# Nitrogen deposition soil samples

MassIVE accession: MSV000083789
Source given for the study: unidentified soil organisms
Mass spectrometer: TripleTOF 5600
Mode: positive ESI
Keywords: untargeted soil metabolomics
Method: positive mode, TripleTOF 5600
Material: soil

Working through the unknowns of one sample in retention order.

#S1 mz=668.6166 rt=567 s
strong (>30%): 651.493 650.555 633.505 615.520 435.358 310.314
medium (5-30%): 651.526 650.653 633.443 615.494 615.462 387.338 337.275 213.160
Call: Best ion formula, uncertain: C41H82NO5+. Some main peaks are unassigned, so the spectrum may be mixed.

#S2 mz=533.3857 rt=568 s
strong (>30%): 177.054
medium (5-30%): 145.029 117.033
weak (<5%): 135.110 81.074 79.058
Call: Likely COc1cc(C=CC(=O)OCCCCCCCCCCCCCCCCCCCCCC(=O)O)ccc1O or a close isomer (C32H52O6, [M+H]+).
Peak formulas, by exact mass: 117.033 C8H5O+; 145.029 C9H5O2+; 177.054 C10H9O3+
Possible structures for C32H52O6 [M+H]+ (probability): COc1cc(C=CC(=O)OCCCCCCCCCCCCCCCCCCCCCC(=O)O)ccc1O, p=0.71; other, p=0.29

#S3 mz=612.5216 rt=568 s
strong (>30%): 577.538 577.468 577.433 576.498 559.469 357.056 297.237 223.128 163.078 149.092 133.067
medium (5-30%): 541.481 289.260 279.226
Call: Best ion formula, uncertain: C36H70NO6+.

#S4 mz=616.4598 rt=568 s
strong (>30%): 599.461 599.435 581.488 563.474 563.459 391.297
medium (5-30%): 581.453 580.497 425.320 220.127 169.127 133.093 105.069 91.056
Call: Mass differences fit NH3 to 599.435.

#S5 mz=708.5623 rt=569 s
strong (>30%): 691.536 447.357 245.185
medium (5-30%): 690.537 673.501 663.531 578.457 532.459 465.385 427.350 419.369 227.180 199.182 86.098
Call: Mass differences fit NH3 to 691.536. Small ions: 86.098 C5H12N+. Commonly read as 86.098 (leucine or isoleucine immonium), though other structures fit. Ranked ion formulas (unconfirmed): C44H74N3O4+ (87% of fragment height).

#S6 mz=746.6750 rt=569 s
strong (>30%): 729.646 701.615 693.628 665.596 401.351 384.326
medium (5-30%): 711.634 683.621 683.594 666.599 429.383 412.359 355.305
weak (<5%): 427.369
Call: Best ion formula, uncertain: C46H88N3O4+. This ion alone may not settle the call.
Peak formulas, by exact mass: 401.351 C26H45N2O+; 429.383 C28H49N2O+; 665.596 C44H77N2O2+ (loss of C2H11NO2); 693.628 C46H81N2O2+ (loss of 2 H2O + NH3); 701.615 C44H81N2O4+ (loss of C2H7N); 711.634 C46H83N2O3+ (loss of H2O + NH3); 729.646 C46H85N2O4+ (loss of NH3)

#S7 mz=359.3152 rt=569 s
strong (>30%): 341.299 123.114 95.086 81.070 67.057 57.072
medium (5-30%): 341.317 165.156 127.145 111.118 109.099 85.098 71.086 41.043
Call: Composition C21H43O4+; not identified further. A better scan would help confirm this. Some main peaks are unassigned, so the spectrum may be mixed.

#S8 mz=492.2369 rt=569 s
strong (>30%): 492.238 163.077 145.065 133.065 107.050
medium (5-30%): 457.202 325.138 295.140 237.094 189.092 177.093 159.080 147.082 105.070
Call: C29H34NO6+; most likely C29H30O6 as [M+NH4]+. No structure assigned.
Peak formulas, by exact mass: 105.070 C8H9+; 107.050 C7H7O+; 133.065 C9H9O+; 145.065 C10H9O+; 147.082 C10H11O+; 159.080 C11H11O+; 163.077 C10H11O2+; 177.093 C11H13O2+; 189.092 C12H13O2+; 457.202 C29H29O5+ (loss of H2O + NH3); 492.238 precursor
Possible structures for C29H30O6 [M+NH4]+ (probability): c1ccc(OCC2CO2)c(Cc2cccc(Cc3ccccc3OCC3CO3)c2OCC2CO2)c1, p=0.09; CC(c1ccc(OCC2CO2)cc1)(c1ccc(OCC2CO2)cc1)c1ccc(OCC2CO2)cc1, p=0.06; c1cc(OCC2CO2)ccc1Cc1ccc(Cc2ccc(OCC3CO3)cc2)c(OCC2CO2)c1, p=0.04; other, p=0.81

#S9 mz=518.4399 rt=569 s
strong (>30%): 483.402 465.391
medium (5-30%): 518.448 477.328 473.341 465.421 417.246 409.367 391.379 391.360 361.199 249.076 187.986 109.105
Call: Mass differences fit H2O + NH3 to 483.402. Ranked ion formulas (unconfirmed): C29H60NO6+ (62% of fragment height). Top candidate: [M+NH4]+ of C29H56O6. Under C29H60NO6+: peaks explained: 483.402 C29H55O5+, 465.391 C29H53O4+, 409.367 C26H49O3+, 391.360 C26H47O2+.

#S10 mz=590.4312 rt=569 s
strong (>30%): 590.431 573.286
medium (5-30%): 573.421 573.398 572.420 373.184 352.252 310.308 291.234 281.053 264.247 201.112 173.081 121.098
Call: Mass differences fit H2O to 572.420.

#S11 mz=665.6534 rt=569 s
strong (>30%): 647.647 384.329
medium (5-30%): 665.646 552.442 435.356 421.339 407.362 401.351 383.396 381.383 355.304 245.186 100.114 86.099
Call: C42H85N2O3+; most likely C42H84N2O3 as [M+H]+. No structure assigned. A better scan would help confirm this.
Peak formulas, by exact mass: 245.186 C12H25N2O3+; 381.383 C24H49N2O+; 647.647 C42H83N2O2+ (loss of H2O)
Possible structures for C42H84N2O3 [M+H]+ (probability): CCCCCCCCCCCCCCCCCC(=O)NCCCCCCNC(=O)CCCCCCCCCCC(O)CCCCCC (in silico), p=0.06; CCCCCCCCCCCCCCCCCC(=O)NCCCCCCNC(=O)CC(O)CCCCCCCCCCCCCCC (in silico), p=0.04; other, p=0.90

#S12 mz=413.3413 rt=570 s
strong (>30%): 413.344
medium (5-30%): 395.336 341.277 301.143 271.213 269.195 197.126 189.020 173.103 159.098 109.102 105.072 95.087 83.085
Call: Best ion formula, uncertain: C28H45O2+.

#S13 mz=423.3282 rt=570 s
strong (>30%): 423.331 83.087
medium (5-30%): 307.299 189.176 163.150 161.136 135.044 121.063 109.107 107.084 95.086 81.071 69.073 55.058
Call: Small ions: 163.150 C12H19+, 95.086 C7H11+, 83.087 C6H11+, 81.071 C6H9+.

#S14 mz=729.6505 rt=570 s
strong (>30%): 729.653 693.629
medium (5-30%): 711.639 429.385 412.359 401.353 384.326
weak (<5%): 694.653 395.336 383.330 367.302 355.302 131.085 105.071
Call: C46H85N2O4+; most likely C46H84N2O4 as [M+H]+. No structure assigned.
Peak formulas, by exact mass: 384.326 C26H42NO+; 401.353 C26H45N2O+; 412.359 C28H46NO+; 429.385 C28H49N2O+; 693.629 C46H81N2O2+ (loss of 2 H2O); 711.639 C46H83N2O3+ (loss of H2O); 729.653 precursor

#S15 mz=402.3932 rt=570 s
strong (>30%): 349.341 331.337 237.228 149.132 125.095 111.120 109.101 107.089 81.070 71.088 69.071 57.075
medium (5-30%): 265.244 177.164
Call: Best ion formula, uncertain: C24H52NO3+. This ion alone may not settle the call.

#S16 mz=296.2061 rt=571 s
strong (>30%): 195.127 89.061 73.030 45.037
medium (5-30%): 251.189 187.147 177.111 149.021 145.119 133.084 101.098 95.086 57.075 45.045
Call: Small ions: 95.086 C7H11+, 89.061 C4H9O2+, 73.030 C3H5O2+. Commonly read as 89.061 (polyethylene glycol unit), though other structures fit.

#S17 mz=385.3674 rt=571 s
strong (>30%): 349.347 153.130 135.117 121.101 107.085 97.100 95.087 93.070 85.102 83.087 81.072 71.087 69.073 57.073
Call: C24H49O3+; most likely C24H48O3 as [M+H]+. No structure assigned. Likely class: Fatty Acyls.
Peak formulas, by exact mass: 71.087 C5H11+; 85.102 C6H13+; 93.070 C7H9+; 95.087 C7H11+; 97.100 C7H13+; 107.085 C8H11+; 121.101 C9H13+; 135.117 C10H15+; 349.347 C24H45O+ (loss of 2 H2O)
Possible structures for C24H48O3 [M+H]+ (probability): 24-hydroxytetracosanoate, O=C(O)CCCCCCCCCCCCCCCCCCCCCCCO, p=0.19; 8-hydroxytetracosanoic acid, CCCCCCCCCCCCCCCCC(O)CCCCCCC(=O)O, p=0.04; other, p=0.77

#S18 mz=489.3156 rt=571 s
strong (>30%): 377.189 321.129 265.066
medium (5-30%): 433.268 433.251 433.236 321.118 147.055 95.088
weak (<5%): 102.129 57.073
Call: C29H46O4P+; most likely C29H45O4P as [M+H]+. No structure assigned.

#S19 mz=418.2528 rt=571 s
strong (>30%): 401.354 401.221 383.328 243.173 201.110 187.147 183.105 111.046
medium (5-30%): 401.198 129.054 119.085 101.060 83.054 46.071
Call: Small ions: 111.046 C6H7O2+.

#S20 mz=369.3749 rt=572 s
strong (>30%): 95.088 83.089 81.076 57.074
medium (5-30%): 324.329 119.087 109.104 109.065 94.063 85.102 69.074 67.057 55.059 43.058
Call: Composition C24H49O2+; not identified further. A better scan would help confirm this. Some main peaks are unassigned, so the spectrum may be mixed.

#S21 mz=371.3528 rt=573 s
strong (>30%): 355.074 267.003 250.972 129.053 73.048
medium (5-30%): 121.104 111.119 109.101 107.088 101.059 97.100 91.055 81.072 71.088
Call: Small ions: 111.119 C8H15+, 97.100 C7H13+, 91.055 C7H7+. Commonly read as 91.055 (benzyl or tropylium), though other structures fit.

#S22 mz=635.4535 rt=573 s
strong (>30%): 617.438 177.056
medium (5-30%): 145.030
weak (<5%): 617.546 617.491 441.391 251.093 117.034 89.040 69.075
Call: Tentatively COc1cc(C=CC(=O)OCCCCCCCCCCCCCCCCCCCCCCCC(=O)OCC(O)CO)ccc1O or a related isomer (C37H62O8, [M+H]+).
Peak formulas, by exact mass: 145.030 C9H5O2+; 177.056 C10H9O3+; 617.438 C37H61O7+ (loss of H2O)
Possible structures for C37H62O8 [M+H]+ (probability): COc1cc(C=CC(=O)OCCCCCCCCCCCCCCCCCCCCCCCC(=O)OCC(O)CO)ccc1O, p=0.36; COc1cc(C=CC(=O)OCC(O)COC(=O)CCCCCCCCCCCCCCCCCCCCCCCO)ccc1O (in silico), p=0.04; other, p=0.60

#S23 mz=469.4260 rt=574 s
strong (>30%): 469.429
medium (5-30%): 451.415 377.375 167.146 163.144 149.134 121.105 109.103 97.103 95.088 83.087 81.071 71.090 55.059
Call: Probably MG 26:1, C29H56O4, as [M+H]+. A better scan would help confirm this.
Peak formulas, by exact mass: 81.071 C6H9+; 83.087 C6H11+; 97.103 C7H13+; 109.103 C8H13+; 149.134 C11H17+; 451.415 C29H55O3+ (loss of H2O); 469.429 precursor

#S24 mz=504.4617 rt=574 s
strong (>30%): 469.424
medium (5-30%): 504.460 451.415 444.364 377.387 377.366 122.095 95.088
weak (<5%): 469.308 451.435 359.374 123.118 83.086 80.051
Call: Best ion formula, uncertain: C29H62NO5+. This ion alone may not settle the call.
Peak formulas, by exact mass: 83.086 C6H11+; 123.118 C9H15+; 451.415 C29H55O3+ (loss of 2 H2O + NH3); 469.424 C29H57O4+ (loss of H2O + NH3); 504.460 precursor

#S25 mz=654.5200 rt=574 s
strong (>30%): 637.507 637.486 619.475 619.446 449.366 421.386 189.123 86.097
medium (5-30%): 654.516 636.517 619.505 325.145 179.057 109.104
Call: Small ions: 86.097 C5H12N+. Commonly read as 86.097 (leucine or isoleucine immonium), though other structures fit.

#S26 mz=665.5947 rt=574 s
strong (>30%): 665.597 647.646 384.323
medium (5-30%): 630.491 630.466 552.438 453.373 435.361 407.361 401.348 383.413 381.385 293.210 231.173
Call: Not annotated.

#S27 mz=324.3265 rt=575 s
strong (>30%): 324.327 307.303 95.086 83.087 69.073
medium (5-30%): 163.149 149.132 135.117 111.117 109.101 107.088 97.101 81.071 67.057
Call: Probably FA 21:1 amide, C21H41NO, as [M+H]+.
Peak formulas, by exact mass: 81.071 C6H9+; 95.086 C7H11+; 97.101 C7H13+; 109.101 C8H13+; 111.117 C8H15+; 135.117 C10H15+; 149.132 C11H17+; 163.149 C12H19+; 307.303 C21H39O+ (loss of NH3); 324.327 precursor

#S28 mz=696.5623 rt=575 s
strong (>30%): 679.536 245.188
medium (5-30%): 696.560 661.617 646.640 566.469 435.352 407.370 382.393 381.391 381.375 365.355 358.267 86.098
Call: C38H74N5O6+; most likely C38H70N4O6 as [M+NH4]+. No structure assigned. A better scan would help confirm this.
Peak formulas, by exact mass: 365.355 C23H45N2O+; 381.375 C25H49O2+; 382.393 C22H48N5+; 435.352 C21H47N4O5+; 679.536 C38H71N4O6+ (loss of NH3); 696.560 precursor

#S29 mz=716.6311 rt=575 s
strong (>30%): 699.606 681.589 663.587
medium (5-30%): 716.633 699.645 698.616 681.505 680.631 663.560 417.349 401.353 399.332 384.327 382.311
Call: Mass differences fit NH3 to 699.606. Ranked ion formulas (unconfirmed): C44H82N3O4+ (83% of fragment height).
